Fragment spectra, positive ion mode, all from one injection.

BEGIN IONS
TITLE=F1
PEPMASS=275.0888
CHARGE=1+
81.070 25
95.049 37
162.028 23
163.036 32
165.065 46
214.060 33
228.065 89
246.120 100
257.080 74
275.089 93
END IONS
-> Low-mass fragments fit 95.049 C6H7O+, 81.070 C6H9+. Eluted at 210 s.

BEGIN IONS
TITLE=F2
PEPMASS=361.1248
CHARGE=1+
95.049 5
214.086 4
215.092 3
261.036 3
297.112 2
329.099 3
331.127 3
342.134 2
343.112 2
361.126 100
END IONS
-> Likely formula C17H22O7 ([M+Na]+, ion C17H22NaO7+). Eluted at 210 s.

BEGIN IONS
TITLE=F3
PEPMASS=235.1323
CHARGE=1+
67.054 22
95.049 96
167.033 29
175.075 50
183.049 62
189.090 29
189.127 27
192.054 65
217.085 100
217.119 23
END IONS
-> Likely formula C14H18O3 ([M+H]+, ion C14H19O3+). Eluted at 211 s.

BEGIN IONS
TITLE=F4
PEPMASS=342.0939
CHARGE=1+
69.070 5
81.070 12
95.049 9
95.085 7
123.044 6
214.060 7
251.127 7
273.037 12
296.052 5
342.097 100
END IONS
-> Candidate ion formulas, none certain: C11H21NO9P+ 0.41; C16H17NNaO6+ 0.22; C13H21KNO7+ 0.10. Precursor loses C2H6O to 296.052. Low-mass fragments fit 123.044 C7H7O2+, 95.085 C7H11+, 95.049 C6H7O+, 81.070 C6H9+, 69.070 C5H9+. Eluted at 211 s.

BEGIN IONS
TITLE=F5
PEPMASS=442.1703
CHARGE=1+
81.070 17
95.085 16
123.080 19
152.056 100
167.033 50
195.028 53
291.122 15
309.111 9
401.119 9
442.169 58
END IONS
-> Likely formula C21H23N5O6 ([M+H]+, ion C21H24N5O6+). Eluted at 212 s.
Peaks:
- 442.169: C21H24N5O6+ precursor
- 195.028: C9H7O5+
- 167.033: C8H7O4+
- 152.056: C5H6N5O+
- 123.080: C8H11O+
- 95.085: C7H11+
- 81.070: C6H9+

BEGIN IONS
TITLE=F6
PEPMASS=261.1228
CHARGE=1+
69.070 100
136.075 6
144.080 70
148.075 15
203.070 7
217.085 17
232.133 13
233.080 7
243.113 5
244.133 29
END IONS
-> Likely formula C14H16N2O3 ([M+H]+, ion C14H17N2O3+). Eluted at 212 s.
Peaks:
- 217.085: C13H13O3+
- 203.070: C12H11O3+
- 148.075: C9H10NO+
- 144.080: C10H10N+
- 136.075: C8H10NO+
- 69.070: C5H9+

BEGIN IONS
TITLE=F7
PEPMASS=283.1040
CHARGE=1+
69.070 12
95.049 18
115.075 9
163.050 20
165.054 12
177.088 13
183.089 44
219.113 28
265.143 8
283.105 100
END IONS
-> Likely formula C14H16N2O3 ([M+Na]+, ion C14H16N2NaO3+). Another ion of the same compound would help confirm this. Eluted at 212 s.
Peaks:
- 283.105: C14H16N2NaO3+ precursor
- 183.089: C10H12N2Na+
- 165.054: C9H9O3+
- 163.050: C8H7N2O2+
- 115.075: C6H11O2+
- 95.049: C6H7O+
- 69.070: C5H9+

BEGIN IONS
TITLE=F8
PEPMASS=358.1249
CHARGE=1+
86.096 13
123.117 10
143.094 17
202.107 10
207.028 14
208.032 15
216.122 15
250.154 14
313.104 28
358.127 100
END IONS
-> Likely formula C17H21NO6 ([M+Na]+, ion C17H21NNaO6+). A better scan would help confirm this. Eluted at 213 s.
Peaks:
- 358.127: C17H21NNaO6+ precursor
- 313.104: C16H18NaO5+
- 216.122: C10H18NO4+
- 207.028: C10H7O5+
- 202.107: C9H16NO4+
- 123.117: C9H15+
- 86.096: C5H12N+

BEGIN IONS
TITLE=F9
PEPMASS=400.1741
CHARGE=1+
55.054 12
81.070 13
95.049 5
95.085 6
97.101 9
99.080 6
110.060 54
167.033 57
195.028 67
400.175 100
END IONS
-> Likely formula C22H25NO6 ([M+H]+, ion C22H26NO6+). Class: Macrolides and analogues. Eluted at 213 s.
Peaks:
- 400.175: C22H26NO6+ precursor
- 195.028: C9H7O5+
- 167.033: C8H7O4+
- 110.060: C6H8NO+
- 99.080: C6H11O+
- 97.101: C7H13+
- 95.085: C7H11+
- 95.049: C6H7O+
- 81.070: C6H9+
- 55.054: C4H7+

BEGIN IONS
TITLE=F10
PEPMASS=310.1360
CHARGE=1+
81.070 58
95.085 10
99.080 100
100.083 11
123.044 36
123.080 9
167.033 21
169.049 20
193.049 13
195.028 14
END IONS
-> Candidate ion formulas, none certain: C12H21N3NaO5+ 0.09. Low-mass fragments fit 169.049 C8H9O4+, 123.080 C8H11O+, 123.044 C7H7O2+, 99.080 C6H11O+, 95.085 C7H11+, 81.070 C6H9+. Eluted at 213 s.

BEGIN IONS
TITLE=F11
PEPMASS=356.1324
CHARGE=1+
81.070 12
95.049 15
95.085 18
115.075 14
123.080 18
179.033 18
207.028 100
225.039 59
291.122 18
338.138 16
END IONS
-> Tentative composition C16H22NO8+. A better scan would help confirm this. Eluted at 215 s.
Peaks:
- 225.039: C10H9O6+
- 207.028: C10H7O5+
- 179.033: C9H7O4+
- 123.080: C8H11O+
- 115.075: C6H11O2+
- 95.085: C7H11+
- 95.049: C6H7O+
- 81.070: C6H9+

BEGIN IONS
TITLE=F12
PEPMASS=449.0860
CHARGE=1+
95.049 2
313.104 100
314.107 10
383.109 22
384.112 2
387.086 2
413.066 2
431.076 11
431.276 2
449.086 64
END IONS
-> [M+Na]+ of C19H22O9S; best candidate, uncertain: Cyclosulfoxicurvularin, CC1CCCC2C(C(=O)c3c(O)cc(O)cc3CC(=O)O1)C(O)(C(=O)O)C[S+]2[O-]. Eluted at 217 s.
Ranked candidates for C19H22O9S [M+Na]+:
- Cyclosulfoxicurvularin, CC1CCCC2C(C(=O)c3c(O)cc(O)cc3CC(=O)O1)C(O)(C(=O)O)C[S+]2[O-]: 67%
- CC1CCCC(S(=O)CC(=O)C(=O)O)CC(=O)c2c(O)cc(O)cc2CC(=O)O1 (in silico): 3%
- none of these: 30%
Peaks:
- 449.086: C19H22NaO9S+ precursor
- 431.076: C19H20NaO8S+
- 383.109: C19H20NaO7+
- 313.104: C16H18NaO5+

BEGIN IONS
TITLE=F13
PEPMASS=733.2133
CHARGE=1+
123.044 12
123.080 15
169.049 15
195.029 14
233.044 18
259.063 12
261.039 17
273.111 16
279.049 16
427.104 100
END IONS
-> Low-mass fragments fit 169.049 C8H9O4+, 123.080 C8H11O+, 123.044 C7H7O2+. Eluted at 218 s.

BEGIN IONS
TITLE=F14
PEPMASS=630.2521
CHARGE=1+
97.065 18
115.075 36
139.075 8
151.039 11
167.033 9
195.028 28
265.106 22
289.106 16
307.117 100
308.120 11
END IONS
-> Candidate ion formulas, none certain: C32H40NO12+ 0.50. Low-mass fragments fit 115.075 C6H11O2+, 97.065 C6H9O+. Eluted at 219 s.

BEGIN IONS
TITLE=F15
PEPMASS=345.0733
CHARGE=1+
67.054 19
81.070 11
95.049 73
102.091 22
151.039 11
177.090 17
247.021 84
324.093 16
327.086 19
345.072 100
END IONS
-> Low-mass fragments fit 102.091 C5H12NO+, 95.049 C6H7O+, 81.070 C6H9+, 67.054 C5H7+. Eluted at 220 s.

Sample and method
Organism listed for the study: Alternaria
MS platform: Q Exactive
Run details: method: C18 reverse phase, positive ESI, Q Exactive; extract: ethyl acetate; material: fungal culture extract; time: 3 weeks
Title: Chemical and Genetic Fungal Diversity
